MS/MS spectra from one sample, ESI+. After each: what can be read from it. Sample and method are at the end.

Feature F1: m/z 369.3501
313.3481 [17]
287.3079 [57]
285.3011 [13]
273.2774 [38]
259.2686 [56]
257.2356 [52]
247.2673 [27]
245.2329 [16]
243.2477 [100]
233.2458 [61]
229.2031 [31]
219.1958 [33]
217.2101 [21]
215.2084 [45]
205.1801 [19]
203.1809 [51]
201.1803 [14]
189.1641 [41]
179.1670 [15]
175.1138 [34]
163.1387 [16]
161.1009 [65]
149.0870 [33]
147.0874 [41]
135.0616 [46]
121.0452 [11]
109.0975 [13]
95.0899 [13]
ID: The ion is C27H45+. This scan alone may not settle the call. Some main peaks are unassigned, so the spectrum may be mixed. It comes off at 73.2 min.

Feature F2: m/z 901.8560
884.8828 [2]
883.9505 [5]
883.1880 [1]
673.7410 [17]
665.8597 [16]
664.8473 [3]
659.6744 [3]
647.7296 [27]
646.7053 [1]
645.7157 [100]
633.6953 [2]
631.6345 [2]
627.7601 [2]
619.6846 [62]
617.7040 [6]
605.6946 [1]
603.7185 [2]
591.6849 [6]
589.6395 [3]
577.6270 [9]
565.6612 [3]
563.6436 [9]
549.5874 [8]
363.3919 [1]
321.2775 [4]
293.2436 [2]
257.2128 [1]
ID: The ion is C59H113O5+. This scan alone may not settle the call. It comes off at 73.6 min.

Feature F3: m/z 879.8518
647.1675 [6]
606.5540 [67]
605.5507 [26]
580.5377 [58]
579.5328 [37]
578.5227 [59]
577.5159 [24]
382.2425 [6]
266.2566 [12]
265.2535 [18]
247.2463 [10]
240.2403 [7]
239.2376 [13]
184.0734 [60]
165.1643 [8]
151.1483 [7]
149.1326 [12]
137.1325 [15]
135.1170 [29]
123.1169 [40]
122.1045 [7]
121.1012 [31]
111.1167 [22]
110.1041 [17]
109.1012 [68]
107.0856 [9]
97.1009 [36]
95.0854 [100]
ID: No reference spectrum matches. No confident formula. Fragments with one fitting formula: 123.1169 C9H15+, 121.1012 C9H13+, 109.1012 C8H13+, 97.1009 C7H13+, 95.0854 C7H11+. It comes off at 73.2 min.

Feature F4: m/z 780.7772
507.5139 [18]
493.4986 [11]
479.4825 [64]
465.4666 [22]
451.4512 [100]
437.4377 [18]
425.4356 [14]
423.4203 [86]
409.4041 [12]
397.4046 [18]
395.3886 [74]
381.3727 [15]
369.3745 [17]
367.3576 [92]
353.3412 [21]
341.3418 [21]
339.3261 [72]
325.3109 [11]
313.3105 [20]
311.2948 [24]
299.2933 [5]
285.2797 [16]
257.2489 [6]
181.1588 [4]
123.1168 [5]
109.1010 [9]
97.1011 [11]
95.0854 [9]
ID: Best ion formula, uncertain: C50H102NO4+. It comes off at 73.1 min.

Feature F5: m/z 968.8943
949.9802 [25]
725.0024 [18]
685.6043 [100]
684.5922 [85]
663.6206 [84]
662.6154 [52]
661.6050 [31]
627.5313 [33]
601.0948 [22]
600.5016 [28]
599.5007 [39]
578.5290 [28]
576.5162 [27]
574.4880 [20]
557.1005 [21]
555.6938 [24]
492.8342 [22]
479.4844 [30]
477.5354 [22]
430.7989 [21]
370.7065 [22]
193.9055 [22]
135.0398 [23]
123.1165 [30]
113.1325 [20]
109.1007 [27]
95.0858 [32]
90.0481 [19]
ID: Best ion formula, uncertain: C63H118NO5+. This scan alone may not settle the call. It comes off at 73.3 min.

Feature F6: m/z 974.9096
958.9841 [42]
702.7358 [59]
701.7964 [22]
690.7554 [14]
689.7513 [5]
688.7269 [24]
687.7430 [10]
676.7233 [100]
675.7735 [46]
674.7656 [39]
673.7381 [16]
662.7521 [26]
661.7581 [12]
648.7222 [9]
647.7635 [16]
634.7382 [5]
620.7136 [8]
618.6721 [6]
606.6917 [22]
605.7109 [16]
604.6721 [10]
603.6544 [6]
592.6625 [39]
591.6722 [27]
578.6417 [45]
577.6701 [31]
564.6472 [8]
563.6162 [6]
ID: Fragment formulas: 675.7735 C48H99+, 662.7521 C46H96N+. Best ion formula, uncertain: C62H120NO6+. It comes off at 73.4 min.

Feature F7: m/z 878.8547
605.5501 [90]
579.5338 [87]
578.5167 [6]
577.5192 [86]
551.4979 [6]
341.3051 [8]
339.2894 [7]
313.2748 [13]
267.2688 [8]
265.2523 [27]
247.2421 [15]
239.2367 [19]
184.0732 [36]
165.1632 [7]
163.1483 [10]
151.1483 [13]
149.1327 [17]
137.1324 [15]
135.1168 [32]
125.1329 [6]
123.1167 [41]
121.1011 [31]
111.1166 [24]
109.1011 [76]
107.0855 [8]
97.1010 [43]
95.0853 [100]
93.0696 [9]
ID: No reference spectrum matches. No confident formula. Fragments with one fitting formula: 135.1168 C10H15+, 123.1167 C9H15+, 109.1011 C8H13+, 97.1010 C7H13+, 95.0853 C7H11+. It comes off at 73.3 min.

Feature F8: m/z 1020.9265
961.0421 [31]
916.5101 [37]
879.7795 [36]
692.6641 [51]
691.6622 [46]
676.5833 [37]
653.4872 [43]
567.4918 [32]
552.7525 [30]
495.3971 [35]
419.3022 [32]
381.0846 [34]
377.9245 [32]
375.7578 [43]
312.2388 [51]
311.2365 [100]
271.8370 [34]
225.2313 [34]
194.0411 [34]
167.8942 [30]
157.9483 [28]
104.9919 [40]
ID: Best ion formula, uncertain: C67H122NO5+. This scan alone may not settle the call. It comes off at 73.4 min.

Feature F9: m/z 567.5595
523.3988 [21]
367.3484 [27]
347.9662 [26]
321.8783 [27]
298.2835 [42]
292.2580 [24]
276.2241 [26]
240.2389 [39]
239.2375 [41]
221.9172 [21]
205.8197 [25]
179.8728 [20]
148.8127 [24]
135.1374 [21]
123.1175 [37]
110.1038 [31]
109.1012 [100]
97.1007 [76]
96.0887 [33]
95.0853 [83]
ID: Best ion formula, uncertain: C39H71N2+. This scan alone may not settle the call. It comes off at 73.1 min.

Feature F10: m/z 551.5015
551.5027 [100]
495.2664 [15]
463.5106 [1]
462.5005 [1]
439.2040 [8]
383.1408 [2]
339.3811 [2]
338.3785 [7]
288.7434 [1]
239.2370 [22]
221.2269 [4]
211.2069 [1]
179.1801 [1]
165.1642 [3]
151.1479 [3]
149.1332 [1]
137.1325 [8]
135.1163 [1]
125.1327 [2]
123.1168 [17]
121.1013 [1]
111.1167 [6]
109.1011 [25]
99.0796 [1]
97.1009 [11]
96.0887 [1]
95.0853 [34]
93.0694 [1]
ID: The ion is C35H67O4+. Likely class: Glycerolipids. Estimated probability 1.00. It comes off at 73.1 min.

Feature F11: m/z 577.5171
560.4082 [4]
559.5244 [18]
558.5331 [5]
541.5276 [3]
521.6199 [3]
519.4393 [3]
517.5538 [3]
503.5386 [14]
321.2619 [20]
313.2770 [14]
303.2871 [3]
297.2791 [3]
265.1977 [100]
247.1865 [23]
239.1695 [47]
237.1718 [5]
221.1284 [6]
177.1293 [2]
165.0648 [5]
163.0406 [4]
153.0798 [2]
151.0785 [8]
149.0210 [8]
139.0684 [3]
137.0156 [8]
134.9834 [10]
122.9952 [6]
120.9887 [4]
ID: Best ion formula, uncertain: C37H69O4+. This scan alone may not settle the call. It comes off at 73.6 min.

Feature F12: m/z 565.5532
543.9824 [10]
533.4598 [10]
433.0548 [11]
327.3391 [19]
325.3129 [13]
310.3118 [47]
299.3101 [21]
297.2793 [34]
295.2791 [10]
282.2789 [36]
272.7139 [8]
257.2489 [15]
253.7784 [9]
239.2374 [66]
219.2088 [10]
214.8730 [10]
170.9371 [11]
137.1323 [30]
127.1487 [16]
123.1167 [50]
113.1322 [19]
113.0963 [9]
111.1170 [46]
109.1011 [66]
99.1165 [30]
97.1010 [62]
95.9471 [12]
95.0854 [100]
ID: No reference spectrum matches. Tentative formulas, best first: C37H73O3+, score 0.62. Top candidate: [M+H]+ of C37H72O3. Under C37H73O3+: fragment formulas: 109.1011 C8H13+, 95.0854 C7H11+. It comes off at 73.3 min.

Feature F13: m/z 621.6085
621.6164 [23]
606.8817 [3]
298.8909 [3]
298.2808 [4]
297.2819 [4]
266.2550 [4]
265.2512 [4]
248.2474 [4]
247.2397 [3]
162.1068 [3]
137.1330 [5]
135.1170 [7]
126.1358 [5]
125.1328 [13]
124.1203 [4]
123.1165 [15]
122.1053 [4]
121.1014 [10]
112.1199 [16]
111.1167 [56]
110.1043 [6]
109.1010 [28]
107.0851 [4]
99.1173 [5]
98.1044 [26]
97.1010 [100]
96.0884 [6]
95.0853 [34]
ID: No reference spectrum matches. Tentative formulas, best first: C43H77N2+, score 0.13. Fragments with one fitting formula: 123.1165 C9H15+, 111.1167 C8H15+, 109.1010 C8H13+, 97.1010 C7H13+, 95.0853 C7H11+. It comes off at 73.6 min.

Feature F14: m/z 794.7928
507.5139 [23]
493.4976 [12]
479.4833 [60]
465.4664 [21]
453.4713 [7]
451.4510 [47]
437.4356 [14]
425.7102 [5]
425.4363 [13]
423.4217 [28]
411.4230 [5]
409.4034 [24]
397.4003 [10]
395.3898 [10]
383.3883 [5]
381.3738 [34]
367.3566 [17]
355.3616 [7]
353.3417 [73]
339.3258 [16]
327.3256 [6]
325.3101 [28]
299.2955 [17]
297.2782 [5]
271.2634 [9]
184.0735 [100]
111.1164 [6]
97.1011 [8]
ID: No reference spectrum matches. No confident formula. Fragments with one fitting formula: 111.1164 C8H15+, 97.1011 C7H13+. It comes off at 73.5 min.

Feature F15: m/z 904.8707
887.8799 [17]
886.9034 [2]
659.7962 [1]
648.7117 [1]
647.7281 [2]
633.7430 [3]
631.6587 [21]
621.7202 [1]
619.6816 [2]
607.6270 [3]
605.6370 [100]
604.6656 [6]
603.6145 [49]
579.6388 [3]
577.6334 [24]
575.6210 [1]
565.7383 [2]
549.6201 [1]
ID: Best ion formula, uncertain: C58H114NO5+. This scan alone may not settle the call. It comes off at 73.4 min.

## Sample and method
Organism: Homo sapiens
MS platform: LTQ Orbitrap Velos
Study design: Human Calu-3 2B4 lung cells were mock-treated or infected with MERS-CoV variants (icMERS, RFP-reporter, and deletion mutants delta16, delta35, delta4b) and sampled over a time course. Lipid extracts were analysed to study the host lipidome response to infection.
Sample: treatment: MERS-CoV delta4b mutant infection; time: 3 hours; method: lipidomics, positive mode; material: Calu-3 2B4 cells
Data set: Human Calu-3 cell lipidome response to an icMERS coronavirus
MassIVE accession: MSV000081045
